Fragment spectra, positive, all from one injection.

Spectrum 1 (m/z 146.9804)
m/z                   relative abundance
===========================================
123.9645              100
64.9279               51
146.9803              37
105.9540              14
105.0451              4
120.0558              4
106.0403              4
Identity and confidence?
Likely magnesium adduct ion: MgC2H4N2O2Cl+. Elutes at 10.3 min.

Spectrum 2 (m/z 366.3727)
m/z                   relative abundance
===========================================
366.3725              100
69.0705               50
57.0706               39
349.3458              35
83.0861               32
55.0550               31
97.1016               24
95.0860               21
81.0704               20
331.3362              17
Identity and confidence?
C24H48NO+; most likely C24H47NO as [M+H]+. No structure assigned. Likely class: Fatty Acyls. Elutes at 10.0 min.
Annotated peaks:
366.3725 = C24H48NO+ (precursor)
331.3362 = C24H43+ (H2O + NH3 lost)
97.1016 = C7H13+
95.0860 = C7H11+
83.0861 = C6H11+
81.0704 = C6H9+
69.0705 = C5H9+
57.0706 = C4H9+
55.0550 = C4H7+

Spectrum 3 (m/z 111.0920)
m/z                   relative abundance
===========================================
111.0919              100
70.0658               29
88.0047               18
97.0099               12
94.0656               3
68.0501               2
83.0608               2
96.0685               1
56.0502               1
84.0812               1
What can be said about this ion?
The ion is C6H11N2+. Elutes at 10.3 min.

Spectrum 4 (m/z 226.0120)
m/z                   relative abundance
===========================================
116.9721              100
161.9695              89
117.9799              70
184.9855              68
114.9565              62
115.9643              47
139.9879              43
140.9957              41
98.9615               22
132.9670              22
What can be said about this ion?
Likely inorganic or metal-containing ion. Elutes at 10.4 min.

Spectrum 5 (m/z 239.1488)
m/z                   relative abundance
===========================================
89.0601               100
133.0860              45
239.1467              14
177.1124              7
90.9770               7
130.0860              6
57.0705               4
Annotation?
Likely pentaethylene glycol, OCCOCCOCCOCCOCCO (C10H22O6, [M+H]+). Elutes at 10.0 min.
Chance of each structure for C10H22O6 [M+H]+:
pentaethylene glycol, OCCOCCOCCOCCOCCO (0.90)
not listed (0.10)
Annotated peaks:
239.1467 = C10H23O6+ (precursor)
177.1124 = C8H17O4+ (C2H6O2 lost)
133.0860 = C6H13O3+
89.0601 = C4H9O2+

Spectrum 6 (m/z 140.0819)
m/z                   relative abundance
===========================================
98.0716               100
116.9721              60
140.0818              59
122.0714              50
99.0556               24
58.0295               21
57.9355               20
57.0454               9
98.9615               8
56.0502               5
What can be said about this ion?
C6H10N3O+; most likely C6H9N3O as [M+H]+. No structure assigned. Elutes at 10.0 min.
Annotated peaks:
140.0818 = C6H10N3O+ (precursor)
122.0714 = C6H8N3+ (H2O lost)
99.0556 = C4H7N2O+ (C2H3N lost)
98.0716 = C4H8N3+ (C2H2O lost)
58.0295 = C2H4NO+ (C4H6N2 lost)
57.0454 = C2H5N2+ (C4H5NO lost)
56.0502 = C3H6N+ (C3H4N2O lost)

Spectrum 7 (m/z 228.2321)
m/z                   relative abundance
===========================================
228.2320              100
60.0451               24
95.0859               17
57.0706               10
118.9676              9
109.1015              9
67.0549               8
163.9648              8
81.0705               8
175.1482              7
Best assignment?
C14H30NO+; most likely C14H29NO as [M+H]+. No structure assigned. Elutes at 10.0 min.
Chance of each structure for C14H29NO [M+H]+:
Tetradecanamide, CCCCCCCCCCCCCC(N)=O (0.15)
N-dodecylacetamide, CCCCCCCCCCCCNC(C)=O (0.07)
not listed (0.78)
Annotated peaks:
228.2320 = C14H30NO+ (precursor)
109.1015 = C8H13+
95.0859 = C7H11+
81.0705 = C6H9+
67.0549 = C5H7+
60.0451 = C2H6NO+
57.0706 = C4H9+

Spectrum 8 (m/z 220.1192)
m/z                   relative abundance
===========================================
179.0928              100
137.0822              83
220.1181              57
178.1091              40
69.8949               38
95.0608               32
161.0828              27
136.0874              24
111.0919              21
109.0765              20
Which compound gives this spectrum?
Losses from the precursor: C2H2O to 178.1091. Ranked ion formulas (unconfirmed): C10H14N5O+ 0.81. If C10H14N5O+: peaks explained: 179.0928 C8H11N4O+, 178.1091 C8H12N5+, 161.0828 C8H9N4+, 137.0822 C6H9N4+, 136.0874 C7H10N3+, 111.0919 C6H11N2+, 109.0765 C6H9N2+, 95.0608 C5H7N2+. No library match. Elutes at 10.1 min.

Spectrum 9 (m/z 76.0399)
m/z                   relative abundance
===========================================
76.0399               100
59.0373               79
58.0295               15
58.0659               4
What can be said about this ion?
Best ion formula, uncertain: C2H6NO2+. Elutes at 10.3 min.
Chance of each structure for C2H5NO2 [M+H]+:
N,N-dihydroxyethenamine, C=CN(O)O (0.11)
Glycine, NCC(=O)O (0.08)
Nitroethane, CC[N+](=O)[O-] (0.06)
2-hydroxyacetamide, NC(=O)CO (0.05)
Acetohydroxamic acid, CC(=O)NO (0.04)
not listed (0.66)
Annotated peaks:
76.0399 = C2H6NO2+ (precursor)
58.0295 = C2H4NO+ (H2O lost)

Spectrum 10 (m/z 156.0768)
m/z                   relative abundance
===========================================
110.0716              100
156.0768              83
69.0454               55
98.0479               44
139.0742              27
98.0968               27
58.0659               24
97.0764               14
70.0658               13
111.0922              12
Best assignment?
C6H10N3O2+; most likely C6H9N3O2 as [M+H]+. No structure assigned. Elutes at 10.2 min.
Chance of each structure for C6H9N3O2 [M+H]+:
histidine, NC(Cc1c[nH]cn1)C(=O)O (0.13)
3-(1-Pyrazolyl)-alanine, NC(Cn1cccn1)C(=O)O (0.07)
2-(pyrazol-1-ylamino)propanoic acid, CC(Nn1cccn1)C(=O)O (0.07)
not listed (0.73)
Annotated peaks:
156.0768 = C6H10N3O2+ (precursor)
139.0742 = C6H9N3O+•
110.0716 = C5H8N3+ (CH2O2 lost)
97.0764 = C5H9N2+ (CHNO2 lost)
70.0658 = C4H8N+ (C2H2N2O2 lost)
69.0454 = C3H5N2+ (C3H5NO2 lost)
58.0659 = C3H8N+ (C3H2N2O2 lost)

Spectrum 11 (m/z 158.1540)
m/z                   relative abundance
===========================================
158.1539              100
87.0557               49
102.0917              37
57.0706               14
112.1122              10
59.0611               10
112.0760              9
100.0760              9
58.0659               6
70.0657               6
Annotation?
C9H20NO+; most likely C9H19NO as [M+H]+. No structure assigned. Elutes at 9.9 min.
Annotated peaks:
158.1539 = C9H20NO+ (precursor)
112.1122 = C7H14N+ (C2H6O lost)
102.0917 = C5H12NO+ (C4H8 lost)
100.0760 = C5H10NO+ (C4H10 lost)
70.0657 = C4H8N+ (C5H12O lost)
58.0659 = C3H8N+
57.0706 = C4H9+

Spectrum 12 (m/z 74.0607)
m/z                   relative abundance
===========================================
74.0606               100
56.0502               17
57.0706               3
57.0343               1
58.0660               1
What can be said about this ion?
Best ion formula, uncertain: C3H8NO+. Elutes at 9.9 min.
Chance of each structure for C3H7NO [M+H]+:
2-aminoprop-2-en-1-ol, C=C(N)CO (0.15)
N-Methylacetamide, CNC(C)=O (0.11)
Propanamide, CCC(N)=O (0.09)
3-aminoprop-2-en-1-ol, NC=CCO (0.08)
Aminoacetone, CC(=O)CN (0.07)
not listed (0.50)
Annotated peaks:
74.0606 = C3H8NO+ (precursor)
57.0343 = C3H5O+ (NH3 lost)
56.0502 = C3H6N+ (H2O lost)

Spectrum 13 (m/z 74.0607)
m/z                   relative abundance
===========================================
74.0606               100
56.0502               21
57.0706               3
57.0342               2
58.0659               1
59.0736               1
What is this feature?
Best ion formula, uncertain: C3H8NO+. Elutes at 10.2 min.
Chance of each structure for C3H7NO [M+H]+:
2-aminoprop-2-en-1-ol, C=C(N)CO (0.15)
N-Methylacetamide, CNC(C)=O (0.11)
Propanamide, CCC(N)=O (0.09)
3-aminoprop-2-en-1-ol, NC=CCO (0.08)
Aminoacetone, CC(=O)CN (0.07)
not listed (0.50)
Annotated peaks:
74.0606 = C3H8NO+ (precursor)
57.0342 = C3H5O+ (NH3 lost)
56.0502 = C3H6N+ (H2O lost)

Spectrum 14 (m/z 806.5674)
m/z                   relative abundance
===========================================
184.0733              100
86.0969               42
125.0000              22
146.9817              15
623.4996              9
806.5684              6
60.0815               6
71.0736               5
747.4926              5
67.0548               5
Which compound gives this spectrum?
Probably PC 38:6, C46H80NO8P, as [M+H]+. Elutes at 9.8 min.
Annotated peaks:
806.5684 = C46H81NO8P+ (precursor)
184.0733 = C5H15NO4P+
125.0000 = C2H6O4P+
86.0969 = C5H12N+
67.0548 = C5H7+
60.0815 = C3H10N+

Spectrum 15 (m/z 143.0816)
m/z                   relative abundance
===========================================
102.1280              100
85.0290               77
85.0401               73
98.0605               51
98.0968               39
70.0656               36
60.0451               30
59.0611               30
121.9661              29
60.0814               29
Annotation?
The ion is C6H11N2O2+. Elutes at 10.4 min.
Annotated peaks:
98.0605 = C5H8NO+ (CH3NO lost)
85.0401 = C3H5N2O+ (C3H6O lost)
85.0290 = C4H5O2+ (C2H6N2 lost)
70.0656 = C4H8N+ (C2H3NO2 lost)
60.0814 = C3H10N+ (C3HNO2 lost)
60.0451 = C2H6NO+ (C4H5NO lost)
59.0611 = C2H7N2+ (C4H4O2 lost)

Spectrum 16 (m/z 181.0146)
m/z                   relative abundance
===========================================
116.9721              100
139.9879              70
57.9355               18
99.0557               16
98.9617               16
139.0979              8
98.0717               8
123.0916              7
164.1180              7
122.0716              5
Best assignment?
Likely inorganic or metal-containing ion. Elutes at 10.0 min.

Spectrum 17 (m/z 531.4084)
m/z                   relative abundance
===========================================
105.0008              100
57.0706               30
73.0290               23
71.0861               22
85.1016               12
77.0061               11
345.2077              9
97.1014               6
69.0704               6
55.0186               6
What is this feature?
[M+H]+ of C30H58O5S; probably CCCCCCCCCCCCOC(=O)CCSCCC(=O)OCCCCCCC(O)CCCCC or a near isomer. Elutes at 10.0 min.
Chance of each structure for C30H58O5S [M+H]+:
Didodecyl 3,3'-sulphinylbispropionate, CCCCCCCCCCCCOC(=O)CC[S+]([O-])CCC(=O)OCCCCCCCCCCCC (0.30)
CCCCCCCCCCCCOC(=O)CCSCCC(=O)OCCCCCCC(O)CCCCC (0.05)
CCCCCCCCCCCCOC(=O)CCSCC(O)C(=O)OCCCCCCCCCCCC (0.04)
CC(C)CCCCCCCCCOC(=O)CC[S+]([O-])CCC(=O)OCCCCCCCCCC(C)C (in silico) (0.03)
CCCCCCCCCCCCOC(=O)CCSCCC(=O)OCCCCCCCCCCCCO (in silico) (0.03)
not listed (0.55)
Annotated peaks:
105.0008 = C3H5O2S+
97.1014 = C7H13+
85.1016 = C6H13+
77.0061 = C2H5OS+
73.0290 = C3H5O2+
71.0861 = C5H11+
69.0704 = C5H9+
57.0706 = C4H9+
55.0186 = C3H3O+

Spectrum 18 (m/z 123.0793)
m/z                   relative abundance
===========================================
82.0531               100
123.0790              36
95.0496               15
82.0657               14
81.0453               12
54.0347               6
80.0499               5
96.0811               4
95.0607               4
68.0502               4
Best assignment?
Low-mass fragments fit 95.0496 C6H7O+, 82.0657 C5H8N+, 81.0453 C4H5N2+, 80.0499 C5H6N+. No formula scored well. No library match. Elutes at 10.1 min.

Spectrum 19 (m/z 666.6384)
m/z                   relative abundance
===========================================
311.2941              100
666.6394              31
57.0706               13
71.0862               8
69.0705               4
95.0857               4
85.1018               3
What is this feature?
[M]+ of C42H84NO4; a weak lead is dimethylbis[2-(octadecanoyloxy)ethyl]azanium, CCCCCCCCCCCCCCCCCC(=O)OCC[N+](C)(C)CCOC(=O)CCCCCCCCCCCCCCCCC or something close to it. Likely class: Fatty Acyls. Elutes at 10.3 min.
Chance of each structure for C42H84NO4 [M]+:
dimethylbis[2-(octadecanoyloxy)ethyl]azanium, CCCCCCCCCCCCCCCCCC(=O)OCC[N+](C)(C)CCOC(=O)CCCCCCCCCCCCCCCCC (0.59)
not listed (0.41)
Annotated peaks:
666.6394 = C42H84NO4+ (precursor)
311.2941 = C20H39O2+
71.0862 = C5H11+
69.0705 = C5H9+
57.0706 = C4H9+

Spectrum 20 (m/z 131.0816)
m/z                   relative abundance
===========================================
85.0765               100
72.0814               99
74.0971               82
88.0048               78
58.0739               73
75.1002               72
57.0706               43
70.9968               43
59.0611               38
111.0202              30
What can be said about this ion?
C5H11N2O2+; most likely C5H10N2O2 as [M+H]+. No structure assigned. Elutes at 10.4 min.

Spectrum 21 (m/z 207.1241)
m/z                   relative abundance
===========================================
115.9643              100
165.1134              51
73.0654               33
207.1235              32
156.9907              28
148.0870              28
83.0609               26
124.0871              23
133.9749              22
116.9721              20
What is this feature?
Best ion formula, uncertain: C10H15N4O+. Elutes at 10.0 min.

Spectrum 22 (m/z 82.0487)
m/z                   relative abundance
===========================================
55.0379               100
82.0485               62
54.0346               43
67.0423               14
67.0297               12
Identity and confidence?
Losses from the precursor: HCN to 55.0379. No formula scored well. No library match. Elutes at 10.4 min.

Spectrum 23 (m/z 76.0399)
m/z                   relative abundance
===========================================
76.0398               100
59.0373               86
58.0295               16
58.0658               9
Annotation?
Best ion formula, uncertain: C2H6NO2+. Elutes at 9.9 min.
Chance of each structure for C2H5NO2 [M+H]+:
N,N-dihydroxyethenamine, C=CN(O)O (0.11)
Glycine, NCC(=O)O (0.08)
Nitroethane, CC[N+](=O)[O-] (0.06)
2-hydroxyacetamide, NC(=O)CO (0.05)
Acetohydroxamic acid, CC(=O)NO (0.04)
not listed (0.66)
Annotated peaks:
76.0398 = C2H6NO2+ (precursor)
58.0295 = C2H4NO+ (H2O lost)

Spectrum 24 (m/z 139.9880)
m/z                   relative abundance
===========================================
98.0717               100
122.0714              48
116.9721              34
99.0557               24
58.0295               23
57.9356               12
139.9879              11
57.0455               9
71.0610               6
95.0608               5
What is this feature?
No formula scored well. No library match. Elutes at 10.2 min.

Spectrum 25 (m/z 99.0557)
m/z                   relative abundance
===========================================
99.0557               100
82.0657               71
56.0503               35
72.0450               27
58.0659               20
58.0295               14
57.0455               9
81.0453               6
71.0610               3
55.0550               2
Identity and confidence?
C4H7N2O+; most likely C4H6N2O as [M+H]+. No structure assigned. Elutes at 10.3 min.

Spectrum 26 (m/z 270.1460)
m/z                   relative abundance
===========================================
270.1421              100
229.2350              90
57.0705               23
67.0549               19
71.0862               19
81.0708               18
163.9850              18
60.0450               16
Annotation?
Low-mass fragments fit 81.0708 C6H9+, 71.0862 C5H11+, 67.0549 C5H7+, 60.0450 C2H6NO+, 57.0705 C4H9+. No formula scored well. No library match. Elutes at 10.1 min.

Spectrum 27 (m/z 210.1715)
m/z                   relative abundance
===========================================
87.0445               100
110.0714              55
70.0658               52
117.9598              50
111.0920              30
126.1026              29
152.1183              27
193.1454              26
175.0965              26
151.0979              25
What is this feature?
Losses from the precursor: NH3 to 193.1454, C3H9N to 151.0979. Low-mass fragments fit 152.1183 C8H14N3+, 126.1026 C6H12N3+, 111.0920 C6H11N2+, 110.0714 C5H8N3+. No formula scored well. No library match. Elutes at 9.8 min.

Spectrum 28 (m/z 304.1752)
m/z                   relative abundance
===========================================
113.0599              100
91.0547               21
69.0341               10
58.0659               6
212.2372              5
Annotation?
Likely C=C(C)C(=O)OCCOCCOCCOC(=O)C(=C)C (C14H22O6, [M+NH4]+). Elutes at 9.9 min.
Chance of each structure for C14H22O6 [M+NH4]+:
C=C(C)C(=O)OCCOCCOCCOC(=O)C(=C)C (0.75)
not listed (0.25)
Annotated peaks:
113.0599 = C6H9O2+
91.0547 = C7H7+
69.0341 = C4H5O+

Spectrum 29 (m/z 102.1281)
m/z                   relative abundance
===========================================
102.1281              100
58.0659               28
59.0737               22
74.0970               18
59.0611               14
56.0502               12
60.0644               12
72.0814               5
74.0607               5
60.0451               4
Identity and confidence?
[M+H]+ of C6H15N; best candidate, uncertain: Triethylamine, CCN(CC)CC. Elutes at 10.1 min.
Chance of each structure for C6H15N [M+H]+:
Triethylamine, CCN(CC)CC (0.58)
N,N-dimethylbutylamine, CCCCN(C)C (0.04)
hexylamine, CCCCCCN (0.03)
not listed (0.35)
Annotated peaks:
102.1281 = C6H16N+ (precursor)
74.0970 = C4H12N+ (C2H4 lost)
72.0814 = C4H10N+ (C2H6 lost)
58.0659 = C3H8N+ (C3H8 lost)

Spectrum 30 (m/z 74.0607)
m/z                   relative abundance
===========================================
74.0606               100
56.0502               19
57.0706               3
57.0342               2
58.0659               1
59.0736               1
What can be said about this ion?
Best ion formula, uncertain: C3H8NO+. Elutes at 10.0 min.
Chance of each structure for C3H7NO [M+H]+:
2-aminoprop-2-en-1-ol, C=C(N)CO (0.15)
N-Methylacetamide, CNC(C)=O (0.11)
Propanamide, CCC(N)=O (0.09)
3-aminoprop-2-en-1-ol, NC=CCO (0.08)
Aminoacetone, CC(=O)CN (0.07)
not listed (0.50)
Annotated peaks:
74.0606 = C3H8NO+ (precursor)
57.0342 = C3H5O+ (NH3 lost)
56.0502 = C3H6N+ (H2O lost)

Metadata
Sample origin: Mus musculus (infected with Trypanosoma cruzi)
Acquired on: Q Exactive
This injection: material: blood plasma; method: polar C18, positive mode, Q Exactive; health: chronic Chagas disease; extract: methanol (100%); latitude and longitude as deposited: 35.19 N, 97.44 W; treatment: benznidazole
Project: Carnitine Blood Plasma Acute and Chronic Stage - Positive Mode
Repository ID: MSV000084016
